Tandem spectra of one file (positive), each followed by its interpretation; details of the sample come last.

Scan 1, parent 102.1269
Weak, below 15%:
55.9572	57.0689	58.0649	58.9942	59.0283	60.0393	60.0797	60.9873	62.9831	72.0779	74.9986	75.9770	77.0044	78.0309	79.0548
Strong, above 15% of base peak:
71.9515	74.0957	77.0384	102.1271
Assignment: C6H16N+; most likely C6H15N as [M+H]+. No structure assigned. RT = 10.2 min

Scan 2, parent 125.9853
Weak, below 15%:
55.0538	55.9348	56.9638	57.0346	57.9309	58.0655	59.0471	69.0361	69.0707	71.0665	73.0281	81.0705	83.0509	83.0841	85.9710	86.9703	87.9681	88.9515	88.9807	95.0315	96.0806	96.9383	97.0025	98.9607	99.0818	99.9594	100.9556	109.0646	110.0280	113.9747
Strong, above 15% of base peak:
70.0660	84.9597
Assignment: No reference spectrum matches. Formula: undetermined. RT = 10.2 min

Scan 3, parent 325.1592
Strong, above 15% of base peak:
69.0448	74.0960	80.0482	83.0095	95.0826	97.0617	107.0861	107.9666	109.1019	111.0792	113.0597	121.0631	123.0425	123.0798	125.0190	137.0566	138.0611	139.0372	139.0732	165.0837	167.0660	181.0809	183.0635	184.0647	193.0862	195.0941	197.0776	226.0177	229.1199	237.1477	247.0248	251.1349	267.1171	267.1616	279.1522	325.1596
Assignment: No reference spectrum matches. Formula: undetermined. Low-mass fragments fit 109.1019 C8H13+, 107.0861 C8H11+, 74.0960 C4H12N+, 69.0448 C3H5N2+. RT = 10.3 min

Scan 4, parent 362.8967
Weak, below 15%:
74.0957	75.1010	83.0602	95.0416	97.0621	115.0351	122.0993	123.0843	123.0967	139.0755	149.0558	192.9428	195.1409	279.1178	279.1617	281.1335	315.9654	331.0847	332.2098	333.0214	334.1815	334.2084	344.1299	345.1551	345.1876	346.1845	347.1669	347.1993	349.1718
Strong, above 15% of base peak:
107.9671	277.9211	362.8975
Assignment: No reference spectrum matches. Formula: undetermined. Low-mass fragments fit 83.0602 C4H7N2+, 74.0957 C4H12N+. RT = 10.5 min

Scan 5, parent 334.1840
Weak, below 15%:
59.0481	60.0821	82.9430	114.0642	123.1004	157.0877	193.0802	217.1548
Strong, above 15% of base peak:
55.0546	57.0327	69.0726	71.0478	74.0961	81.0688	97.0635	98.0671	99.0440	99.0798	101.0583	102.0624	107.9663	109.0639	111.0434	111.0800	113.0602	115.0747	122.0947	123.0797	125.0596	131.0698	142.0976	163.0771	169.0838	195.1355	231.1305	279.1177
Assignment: Tentative composition C15H28NO7+. This spectrum alone may not be enough to confirm it. Estimated probability 0.81. RT = 10.5 min.
Peaks: 157.0877 C11H11N+• | 131.0698 C6H11O3+ | 125.0596 C7H9O2+ | 123.0797 C8H11O+ | 115.0747 C6H11O2+ | 113.0602 C6H9O2+ | 111.0800 C7H11O+ | 111.0434 C6H7O2+ | 109.0639 C7H9O+ | 101.0583 C5H9O2+ | 99.0798 C6H11O+ | 99.0440 C5H7O2+ | 97.0635 C6H9O+ | 81.0688 C6H9+ | 71.0478 C4H7O+ | 59.0481 C3H7O+ | 57.0327 C3H5O+ | 55.0546 C4H7+

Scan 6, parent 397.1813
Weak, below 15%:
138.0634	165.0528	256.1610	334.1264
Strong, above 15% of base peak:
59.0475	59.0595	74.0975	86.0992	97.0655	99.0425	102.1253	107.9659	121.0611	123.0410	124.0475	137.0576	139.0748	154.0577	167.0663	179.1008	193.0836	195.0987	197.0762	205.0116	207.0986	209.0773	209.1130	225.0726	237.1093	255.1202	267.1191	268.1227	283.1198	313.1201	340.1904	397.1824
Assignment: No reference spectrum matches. Formula: undetermined. Low-mass fragments fit 97.0655 C6H9O+, 59.0595 C2H7N2+. RT = 10.5 min

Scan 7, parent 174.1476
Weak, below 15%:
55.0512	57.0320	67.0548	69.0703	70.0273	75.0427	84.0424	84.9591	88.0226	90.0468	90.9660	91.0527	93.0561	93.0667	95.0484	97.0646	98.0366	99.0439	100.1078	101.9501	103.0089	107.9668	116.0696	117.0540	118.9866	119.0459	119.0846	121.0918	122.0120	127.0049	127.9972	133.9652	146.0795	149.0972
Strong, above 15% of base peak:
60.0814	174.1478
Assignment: The ion is C9H20NO2+. RT = 10.5 min

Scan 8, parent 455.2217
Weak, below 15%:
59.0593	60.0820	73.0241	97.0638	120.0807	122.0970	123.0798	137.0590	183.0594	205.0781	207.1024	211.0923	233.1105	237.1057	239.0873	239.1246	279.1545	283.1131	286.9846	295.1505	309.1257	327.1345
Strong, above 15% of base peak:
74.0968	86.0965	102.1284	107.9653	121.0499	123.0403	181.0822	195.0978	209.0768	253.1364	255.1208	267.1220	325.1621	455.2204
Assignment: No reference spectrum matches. Formula: undetermined. Low-mass fragments fit 122.0970 C8H12N+, 120.0807 C8H10N+, 102.1284 C6H16N+, 86.0965 C5H12N+, 74.0968 C4H12N+, 59.0593 C2H7N2+. Commonly read as 86.0965 (leucine or isoleucine immonium), though other structures fit. RT = 10.7 min

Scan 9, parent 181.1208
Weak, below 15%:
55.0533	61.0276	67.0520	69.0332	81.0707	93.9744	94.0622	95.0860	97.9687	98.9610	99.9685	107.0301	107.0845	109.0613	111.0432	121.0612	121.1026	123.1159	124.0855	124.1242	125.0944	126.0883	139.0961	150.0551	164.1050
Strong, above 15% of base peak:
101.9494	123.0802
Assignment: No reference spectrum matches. Formula: undetermined. Low-mass fragments fit 123.1159 C9H15+, 95.0860 C7H11+. RT = 10.7 min

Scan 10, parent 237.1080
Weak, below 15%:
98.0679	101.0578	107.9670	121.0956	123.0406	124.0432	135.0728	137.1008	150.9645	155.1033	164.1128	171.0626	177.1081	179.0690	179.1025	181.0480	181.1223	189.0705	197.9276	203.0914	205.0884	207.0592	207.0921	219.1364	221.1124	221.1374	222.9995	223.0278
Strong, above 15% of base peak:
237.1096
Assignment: Tentative composition C11H18NaO4+. This spectrum alone may not be enough to confirm it. RT = 10.7 min

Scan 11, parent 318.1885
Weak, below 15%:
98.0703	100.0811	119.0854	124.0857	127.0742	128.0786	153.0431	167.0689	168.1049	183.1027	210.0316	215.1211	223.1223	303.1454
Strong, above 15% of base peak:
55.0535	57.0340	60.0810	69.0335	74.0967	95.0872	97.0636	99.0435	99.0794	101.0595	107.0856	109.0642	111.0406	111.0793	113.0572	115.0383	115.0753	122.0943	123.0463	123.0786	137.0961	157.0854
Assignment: Tentative composition C15H28NO6+. Estimated probability 0.81. RT = 10.8 min.
Peaks: 183.1027 C13H13N+• | 167.0689 C9H11O3+ (loss of C6H17NO3) | 157.0854 C8H13O3+ (loss of C7H15NO3) | 137.0961 C9H13O+ (loss of C6H15NO5) | 127.0742 C7H11O2+ (loss of C8H17NO4) | 119.0854 C9H11+ (loss of C6H17NO6) | 115.0753 C6H11O2+ | 115.0383 C5H7O3+ | 111.0793 C7H11O+ | 109.0642 C7H9O+ | 107.0856 C8H11+ | 101.0595 C5H9O2+ | 99.0794 C6H11O+ | 99.0435 C5H7O2+ | 97.0636 C6H9O+ | 74.0967 C4H12N+ | 69.0335 C4H5O+ | 60.0810 C3H10N+ | 57.0340 C3H5O+ | 55.0535 C4H7+

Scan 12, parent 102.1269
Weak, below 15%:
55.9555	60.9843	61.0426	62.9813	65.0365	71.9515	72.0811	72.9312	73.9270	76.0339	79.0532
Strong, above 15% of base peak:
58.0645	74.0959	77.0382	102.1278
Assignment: C6H16N+; most likely C6H15N as [M+H]+. No structure assigned. RT = 10.8 min

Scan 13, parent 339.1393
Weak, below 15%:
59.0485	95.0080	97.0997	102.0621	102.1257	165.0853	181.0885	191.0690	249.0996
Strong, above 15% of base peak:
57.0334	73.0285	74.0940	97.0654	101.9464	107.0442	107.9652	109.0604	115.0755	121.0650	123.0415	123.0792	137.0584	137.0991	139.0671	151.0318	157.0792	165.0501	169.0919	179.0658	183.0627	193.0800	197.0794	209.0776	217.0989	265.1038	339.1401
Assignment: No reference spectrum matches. Formula: undetermined. Low-mass fragments fit 121.0650 C8H9O+, 115.0755 C6H11O2+, 97.0654 C6H9O+, 73.0285 C3H5O2+, 59.0485 C3H7O+, 57.0334 C3H5O+. RT = 11.1 min

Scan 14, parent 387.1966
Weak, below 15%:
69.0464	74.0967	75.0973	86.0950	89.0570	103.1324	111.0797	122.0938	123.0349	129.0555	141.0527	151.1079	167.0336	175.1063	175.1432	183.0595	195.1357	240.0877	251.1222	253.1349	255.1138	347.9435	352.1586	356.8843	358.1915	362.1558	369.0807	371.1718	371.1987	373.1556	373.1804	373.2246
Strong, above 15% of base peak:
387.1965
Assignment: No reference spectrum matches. Formula: undetermined. Losses from the precursor: H2O + NH3 to 352.1586. Low-mass fragments fit 74.0967 C4H12N+. RT = 11.2 min

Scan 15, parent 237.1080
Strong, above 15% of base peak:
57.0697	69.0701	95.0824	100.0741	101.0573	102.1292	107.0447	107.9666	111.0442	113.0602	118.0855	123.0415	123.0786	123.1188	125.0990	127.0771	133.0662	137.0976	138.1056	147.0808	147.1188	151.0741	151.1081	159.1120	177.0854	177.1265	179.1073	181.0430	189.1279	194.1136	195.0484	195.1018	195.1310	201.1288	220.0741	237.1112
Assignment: Tentative composition C11H18NaO4+. RT = 11.3 min

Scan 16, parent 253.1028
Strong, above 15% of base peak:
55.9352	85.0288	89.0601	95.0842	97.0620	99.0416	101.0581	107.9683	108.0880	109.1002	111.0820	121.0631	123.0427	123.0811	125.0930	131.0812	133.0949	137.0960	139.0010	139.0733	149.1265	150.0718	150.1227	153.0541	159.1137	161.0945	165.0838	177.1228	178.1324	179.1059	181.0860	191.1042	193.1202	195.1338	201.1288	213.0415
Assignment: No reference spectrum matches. Formula: undetermined. Low-mass fragments fit 137.0960 C9H13O+, 123.0811 C8H11O+, 109.1002 C8H13+, 89.0601 C4H9O2+, 85.0288 C4H5O2+. Commonly read as 89.0601 (polyethylene glycol unit), though other structures fit. RT = 11.4 min

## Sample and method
Organism listed for the study: Homo sapiens
Instrument: 6545 Q-TOF LC/MS
Dataset: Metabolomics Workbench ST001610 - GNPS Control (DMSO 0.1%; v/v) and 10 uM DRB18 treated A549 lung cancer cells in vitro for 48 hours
